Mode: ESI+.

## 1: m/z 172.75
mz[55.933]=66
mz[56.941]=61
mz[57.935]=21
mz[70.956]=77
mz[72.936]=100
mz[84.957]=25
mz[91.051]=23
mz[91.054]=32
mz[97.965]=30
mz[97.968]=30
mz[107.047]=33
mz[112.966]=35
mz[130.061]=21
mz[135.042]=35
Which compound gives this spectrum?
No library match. No confident formula. Elutes at 679 s.

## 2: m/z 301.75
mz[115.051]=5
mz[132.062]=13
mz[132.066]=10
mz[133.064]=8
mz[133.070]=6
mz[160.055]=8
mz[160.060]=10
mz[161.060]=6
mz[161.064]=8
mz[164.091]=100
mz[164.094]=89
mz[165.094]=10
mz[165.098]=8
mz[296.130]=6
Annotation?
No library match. No confident formula. Elutes at 681 s.

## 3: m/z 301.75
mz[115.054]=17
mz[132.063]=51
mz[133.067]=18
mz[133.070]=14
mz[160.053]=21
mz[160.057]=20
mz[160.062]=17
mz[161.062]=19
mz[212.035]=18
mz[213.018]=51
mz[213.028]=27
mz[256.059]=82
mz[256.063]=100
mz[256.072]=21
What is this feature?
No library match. No confident formula. Elutes at 679 s.

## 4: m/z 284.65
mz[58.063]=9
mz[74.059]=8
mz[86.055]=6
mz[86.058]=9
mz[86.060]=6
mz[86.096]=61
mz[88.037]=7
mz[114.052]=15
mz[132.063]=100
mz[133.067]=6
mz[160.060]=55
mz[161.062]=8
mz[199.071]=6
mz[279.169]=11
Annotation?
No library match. No confident formula. Elutes at 681 s.

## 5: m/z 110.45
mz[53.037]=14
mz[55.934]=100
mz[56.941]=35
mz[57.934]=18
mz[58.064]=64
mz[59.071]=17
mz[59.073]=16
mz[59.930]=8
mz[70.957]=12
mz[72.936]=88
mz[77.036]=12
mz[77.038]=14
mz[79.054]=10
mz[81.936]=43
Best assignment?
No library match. No confident formula. Elutes at 678 s.

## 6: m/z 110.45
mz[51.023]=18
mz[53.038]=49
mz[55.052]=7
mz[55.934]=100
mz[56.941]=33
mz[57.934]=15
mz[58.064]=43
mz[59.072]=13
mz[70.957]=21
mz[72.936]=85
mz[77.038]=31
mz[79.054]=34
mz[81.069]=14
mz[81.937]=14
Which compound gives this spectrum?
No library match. No confident formula. Elutes at 680 s.

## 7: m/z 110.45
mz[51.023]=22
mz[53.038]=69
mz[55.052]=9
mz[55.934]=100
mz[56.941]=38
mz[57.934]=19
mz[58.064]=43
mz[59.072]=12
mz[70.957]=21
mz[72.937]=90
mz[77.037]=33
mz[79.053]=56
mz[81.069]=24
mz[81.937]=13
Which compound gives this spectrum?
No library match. No confident formula. Elutes at 681 s.

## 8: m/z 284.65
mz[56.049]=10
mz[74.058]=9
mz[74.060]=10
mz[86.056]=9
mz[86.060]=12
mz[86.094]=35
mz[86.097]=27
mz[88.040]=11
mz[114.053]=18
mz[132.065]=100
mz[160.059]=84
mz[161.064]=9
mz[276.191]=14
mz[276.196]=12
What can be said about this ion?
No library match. No confident formula. Fragments with one fitting formula: 74.060 C3H8NO+, 56.049 C3H6N+. Elutes at 678 s.

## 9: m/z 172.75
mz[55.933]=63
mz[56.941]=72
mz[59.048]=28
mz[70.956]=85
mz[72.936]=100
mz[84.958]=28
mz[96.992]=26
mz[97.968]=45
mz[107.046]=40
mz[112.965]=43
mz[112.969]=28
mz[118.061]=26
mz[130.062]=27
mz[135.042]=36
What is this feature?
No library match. No confident formula. Elutes at 682 s.

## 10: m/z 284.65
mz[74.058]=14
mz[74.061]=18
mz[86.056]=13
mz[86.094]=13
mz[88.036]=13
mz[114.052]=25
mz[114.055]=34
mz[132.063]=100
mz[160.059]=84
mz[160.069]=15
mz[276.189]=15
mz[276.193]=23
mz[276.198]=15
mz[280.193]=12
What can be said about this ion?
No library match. No confident formula. Elutes at 677 s.

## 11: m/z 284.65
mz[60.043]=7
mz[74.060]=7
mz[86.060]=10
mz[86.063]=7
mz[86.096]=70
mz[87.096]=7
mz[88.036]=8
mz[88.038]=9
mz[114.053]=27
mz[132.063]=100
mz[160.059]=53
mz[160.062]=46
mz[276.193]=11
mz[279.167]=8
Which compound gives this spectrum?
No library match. No confident formula. Fragments with one fitting formula: 74.060 C3H8NO+. Elutes at 679 s.

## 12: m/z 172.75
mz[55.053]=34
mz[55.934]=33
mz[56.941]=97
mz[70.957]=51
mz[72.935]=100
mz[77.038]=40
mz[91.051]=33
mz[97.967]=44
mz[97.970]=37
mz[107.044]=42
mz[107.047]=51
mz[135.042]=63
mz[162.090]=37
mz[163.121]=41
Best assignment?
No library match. No confident formula. Elutes at 678 s.

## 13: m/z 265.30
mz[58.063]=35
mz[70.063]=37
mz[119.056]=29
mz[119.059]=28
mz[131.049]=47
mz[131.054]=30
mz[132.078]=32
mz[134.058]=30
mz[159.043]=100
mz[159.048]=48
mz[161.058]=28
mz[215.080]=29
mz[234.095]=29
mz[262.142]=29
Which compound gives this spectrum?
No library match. No confident formula. Elutes at 677 s.

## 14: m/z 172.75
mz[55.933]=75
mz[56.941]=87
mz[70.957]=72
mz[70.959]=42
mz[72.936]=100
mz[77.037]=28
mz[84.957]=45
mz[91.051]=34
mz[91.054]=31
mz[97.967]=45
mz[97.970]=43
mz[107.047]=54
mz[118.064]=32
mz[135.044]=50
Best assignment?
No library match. No confident formula. Elutes at 678 s.

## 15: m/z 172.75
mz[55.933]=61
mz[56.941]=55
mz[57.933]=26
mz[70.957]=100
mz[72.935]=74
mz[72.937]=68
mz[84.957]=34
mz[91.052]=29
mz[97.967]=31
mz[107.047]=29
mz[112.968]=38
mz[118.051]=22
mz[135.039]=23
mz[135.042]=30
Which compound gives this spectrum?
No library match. No confident formula. Elutes at 681 s.

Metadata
Source given for the study: Water
Material: river water passive sampler extract
Method: in-house method, reversed-phase LC-HRMS
